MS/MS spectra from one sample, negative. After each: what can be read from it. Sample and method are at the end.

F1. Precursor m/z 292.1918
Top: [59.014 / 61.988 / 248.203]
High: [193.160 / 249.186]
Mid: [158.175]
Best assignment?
Tentative composition C17H26NO3-. This ion alone may not settle the call. Confidence 0.85. The spectrum may be mixed. Eluted at 1370 s. Energy setting: 30.
Peak formulas, by exact mass: 249.186 C16H25O2- (loss of HNCO); 248.203 C16H26NO- (loss of CO2); 193.160 C13H21O- (loss of C4H5NO2); 59.014 C2H3O2-

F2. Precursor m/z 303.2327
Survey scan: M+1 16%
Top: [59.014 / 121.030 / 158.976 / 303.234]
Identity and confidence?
Likely formula C20H32O2 ([M-H]-, ion C20H31O2-). Confidence 0.95. Eluted at 1364 s. Energy setting: 30.
Peak formulas, by exact mass: 303.234 C20H31O2- precursor; 121.030 C7H5O2-; 59.014 C2H3O2-

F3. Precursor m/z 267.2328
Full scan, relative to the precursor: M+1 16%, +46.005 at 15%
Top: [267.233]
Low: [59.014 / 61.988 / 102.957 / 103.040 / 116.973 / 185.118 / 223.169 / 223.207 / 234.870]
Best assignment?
Tentative composition C17H31O2-. Eluted at 1368 s. Energy setting: 30.

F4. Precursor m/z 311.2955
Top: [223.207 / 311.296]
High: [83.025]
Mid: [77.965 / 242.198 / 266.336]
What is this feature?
Tentative composition C20H39O2-. The spectrum may be mixed. Eluted at 1370 s. Energy setting: 30.

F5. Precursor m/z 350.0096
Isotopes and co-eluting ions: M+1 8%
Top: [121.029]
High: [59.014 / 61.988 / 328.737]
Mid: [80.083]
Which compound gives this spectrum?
The ion is C13H10N3O5P2-. This scan alone may not settle the call. Confidence 0.90. Eluted at 1371 s. Energy setting: 30.
Peak formulas, by exact mass: 121.029 C7H5O2-; 59.014 C2H3O2-

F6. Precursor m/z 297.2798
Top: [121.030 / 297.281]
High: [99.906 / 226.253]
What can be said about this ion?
Tentative composition C19H37O2-. The spectrum may be mixed. Eluted at 1365 s. Energy setting: 30.

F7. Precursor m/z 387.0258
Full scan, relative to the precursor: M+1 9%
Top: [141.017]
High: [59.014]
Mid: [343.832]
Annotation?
Probably not a sample metabolite as such: salt cluster ion, C10H15O10Na4-. This scan alone may not settle the call. Confidence 0.87. Eluted at 1370 s. Energy setting: 30.

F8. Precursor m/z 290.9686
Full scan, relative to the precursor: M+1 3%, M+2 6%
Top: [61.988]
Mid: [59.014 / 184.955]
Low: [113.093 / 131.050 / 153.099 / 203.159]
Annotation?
Candidate ion formulas, none certain: C8H5Cl2N4O4- (67% of fragment height). Eluted at 1373 s. Energy setting: 30.

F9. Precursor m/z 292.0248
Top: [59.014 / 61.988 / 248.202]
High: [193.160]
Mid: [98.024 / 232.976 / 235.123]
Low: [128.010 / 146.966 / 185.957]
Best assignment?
No annotation. The spectrum may be mixed. Eluted at 1366 s. Energy setting: 30.

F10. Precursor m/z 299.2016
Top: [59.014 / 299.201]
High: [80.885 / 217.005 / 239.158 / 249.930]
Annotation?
Tentative composition C20H27O2-. This scan alone may not settle the call. The spectrum may be mixed. Eluted at 1371 s. Energy setting: 30.

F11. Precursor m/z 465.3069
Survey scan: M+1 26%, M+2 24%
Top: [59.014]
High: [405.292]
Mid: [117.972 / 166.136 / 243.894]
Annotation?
Candidate ion formulas, none certain: C23H45O9- (53% of fragment height). Eluted at 1369 s. Energy setting: 30.

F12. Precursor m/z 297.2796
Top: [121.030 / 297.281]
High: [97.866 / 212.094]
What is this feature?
The ion is C19H37O2-. The spectrum may be mixed. Eluted at 1371 s. Energy setting: 30.

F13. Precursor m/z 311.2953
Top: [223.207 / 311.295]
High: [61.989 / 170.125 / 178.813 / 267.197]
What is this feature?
The ion is C20H39O2-. The spectrum may be mixed. Eluted at 1364 s. Energy setting: 30.

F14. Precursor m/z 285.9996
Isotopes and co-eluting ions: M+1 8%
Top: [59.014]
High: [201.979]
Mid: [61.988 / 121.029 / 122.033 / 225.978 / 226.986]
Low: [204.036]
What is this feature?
Candidate ion formulas, none certain: C5H10N3O7P2- (68% of fragment height); C6H10ClN3O6P- (73% of fragment height). Precursor loses C2H4O2 to 225.978. Eluted at 1368 s. Energy setting: 30.

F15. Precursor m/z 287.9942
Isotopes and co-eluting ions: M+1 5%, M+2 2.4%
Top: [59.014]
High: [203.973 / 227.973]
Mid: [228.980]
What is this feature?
Candidate ion formulas, none certain: C8H8N3O5P2- (91% of fragment height). Top candidate: [M-H]- of C8H9N3O5P2. Assuming C8H8N3O5P2-: peaks explained: 227.973 C6H4N3O3P2-, 203.973 C4H4N3O3P2-, 59.014 C2H3O2-. Precursor loses C2H4O2 to 227.973. Eluted at 1367 s. Energy setting: 30.

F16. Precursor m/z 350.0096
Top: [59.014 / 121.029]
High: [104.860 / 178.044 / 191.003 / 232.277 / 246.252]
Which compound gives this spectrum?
The ion is C13H10N3O5P2-. This scan alone may not settle the call. Confidence 0.90. Eluted at 1365 s. Energy setting: 30.
Peak formulas, by exact mass: 121.029 C7H5O2-; 59.014 C2H3O2-

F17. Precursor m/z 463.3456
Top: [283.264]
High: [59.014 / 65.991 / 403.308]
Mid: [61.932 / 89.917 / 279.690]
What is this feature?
Candidate ion formulas, none certain: C25H51O5S- (45% of fragment height); C27H48N2O2P- (45% of fragment height). The spectrum may be mixed. Eluted at 1373 s. Energy setting: 30.

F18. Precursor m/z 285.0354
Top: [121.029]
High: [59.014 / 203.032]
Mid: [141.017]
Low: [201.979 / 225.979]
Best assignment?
Candidate ion formulas, none certain: C10H9N2O8- (53% of fragment height). The spectrum may be mixed. Eluted at 1371 s. Energy setting: 30.

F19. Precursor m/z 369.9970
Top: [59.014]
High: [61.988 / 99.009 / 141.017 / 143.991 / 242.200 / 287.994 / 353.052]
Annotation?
Probably not a sample metabolite as such: magnesium adduct ion, MgC16H9NO6Cl-. Confidence 0.51. The spectrum may be mixed. Eluted at 1371 s. Energy setting: 30.

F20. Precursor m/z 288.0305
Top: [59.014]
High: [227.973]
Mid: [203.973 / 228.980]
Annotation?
Candidate ion formulas, none certain: C7H15NO7PS- (91% of fragment height). The spectrum may be mixed. Eluted at 1373 s. Energy setting: 30.

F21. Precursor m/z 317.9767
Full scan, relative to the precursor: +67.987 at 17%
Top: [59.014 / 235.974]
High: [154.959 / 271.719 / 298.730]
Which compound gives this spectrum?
Reads as inorganic or metal-containing ion. Confidence 0.65. Eluted at 1370 s. Energy setting: 30.

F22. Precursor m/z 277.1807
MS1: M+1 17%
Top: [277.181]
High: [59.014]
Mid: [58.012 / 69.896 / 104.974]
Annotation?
The ion is C17H25O3-. Eluted at 1369 s. Energy setting: 30.

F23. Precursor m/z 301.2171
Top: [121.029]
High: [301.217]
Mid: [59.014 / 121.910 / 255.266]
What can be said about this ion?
Likely formula C20H30O2 ([M-H]-, ion C20H29O2-). Confidence 0.75. The spectrum may be mixed. Eluted at 1373 s. Energy setting: 30.
Peak formulas, by exact mass: 301.217 C20H29O2- precursor; 121.029 C7H5O2-; 59.014 C2H3O2-

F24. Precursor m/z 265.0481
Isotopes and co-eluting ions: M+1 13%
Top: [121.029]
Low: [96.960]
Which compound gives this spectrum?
Candidate ion formulas, none certain: C9H14O7P- (62% of fragment height). Top candidate: [M-H]- of C9H15O7P. Eluted at 1369 s. Energy setting: 30.

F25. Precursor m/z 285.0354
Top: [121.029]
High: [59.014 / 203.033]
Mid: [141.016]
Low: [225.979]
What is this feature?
Candidate ion formulas, none certain: C10H9N2O8- (55% of fragment height). The spectrum may be mixed. Eluted at 1365 s. Energy setting: 30.

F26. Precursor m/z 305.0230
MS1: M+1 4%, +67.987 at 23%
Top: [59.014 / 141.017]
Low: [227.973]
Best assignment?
Probably not a sample metabolite as such: salt cluster ion, C8H12O8Na3-. Confidence 0.97. Eluted at 1369 s. Energy setting: 30.

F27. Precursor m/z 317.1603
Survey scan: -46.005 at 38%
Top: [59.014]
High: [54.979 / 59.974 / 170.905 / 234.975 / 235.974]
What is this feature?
Tentative composition C15H25O7-. This scan alone may not settle the call. Some main peaks are unassigned, so the spectrum may be mixed. Eluted at 1367 s. Energy setting: 30.

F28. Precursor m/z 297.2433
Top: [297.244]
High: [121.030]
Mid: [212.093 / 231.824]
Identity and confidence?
Tentative composition C18H33O3-. The spectrum may be mixed. Eluted at 1369 s. Energy setting: 30.

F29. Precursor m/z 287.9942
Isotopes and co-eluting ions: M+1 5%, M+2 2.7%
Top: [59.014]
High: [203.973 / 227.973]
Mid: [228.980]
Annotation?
Candidate ion formulas, none certain: C8H8N3O5P2- (91% of fragment height); C6H11NO8PS- (91% of fragment height). Top candidate: [M-H]- of C8H9N3O5P2. Assuming C8H8N3O5P2-: peaks explained: 227.973 C6H4N3O3P2-, 203.973 C4H4N3O3P2-, 59.014 C2H3O2-. Precursor loses C2H4O2 to 227.973. Eluted at 1373 s. Energy setting: 30.

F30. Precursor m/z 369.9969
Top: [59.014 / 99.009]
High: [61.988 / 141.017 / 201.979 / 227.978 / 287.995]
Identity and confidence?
Probably not a sample metabolite as such: magnesium adduct ion, MgC16H9NO6Cl-. Confidence 0.51. The spectrum may be mixed. Eluted at 1366 s. Energy setting: 30.

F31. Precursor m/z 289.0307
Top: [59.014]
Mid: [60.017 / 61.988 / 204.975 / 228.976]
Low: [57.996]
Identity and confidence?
Candidate ion formulas, none certain: C9H9N2O9- (47% of fragment height). Top candidate: [M-H]- of C9H10N2O9. The spectrum may be mixed. Eluted at 1373 s. Energy setting: 30.

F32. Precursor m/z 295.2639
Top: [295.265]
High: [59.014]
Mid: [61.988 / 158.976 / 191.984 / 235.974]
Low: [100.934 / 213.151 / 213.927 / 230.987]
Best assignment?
Tentative composition C19H35O2-. The spectrum may be mixed. Eluted at 1364 s. Energy setting: 30.

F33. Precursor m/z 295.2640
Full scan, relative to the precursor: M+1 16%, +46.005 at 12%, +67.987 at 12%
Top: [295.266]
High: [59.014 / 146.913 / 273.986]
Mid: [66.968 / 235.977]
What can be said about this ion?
Tentative composition C19H35O2-. This scan alone may not settle the call. Eluted at 1369 s. Energy setting: 30.

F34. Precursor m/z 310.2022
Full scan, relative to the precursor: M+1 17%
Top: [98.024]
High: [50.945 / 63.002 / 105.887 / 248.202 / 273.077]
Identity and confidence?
Tentative composition C17H28NO4-. This scan alone may not settle the call. Confidence 0.90. Eluted at 1369 s. Energy setting: 30.
Peak formulas, by exact mass: 248.202 C16H26NO- (loss of CH2O3); 98.024 C4H4NO2-

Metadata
Species: Caenorhabditis elegans
Acquired on: Thermo Orbitrap ID-X Tribrid
Sample: method: negative mode lipidomics, C18; genotype: wild type; material: whole worms (day 1 adults); medium: NGM plates with OP50, 51 mM NaCl; time: day 1 adult; chromatography: Reversed phase; Thermo Accucore Vanquish C18+ UHPLC (100 x 2.1mm, 1.5um)
Study: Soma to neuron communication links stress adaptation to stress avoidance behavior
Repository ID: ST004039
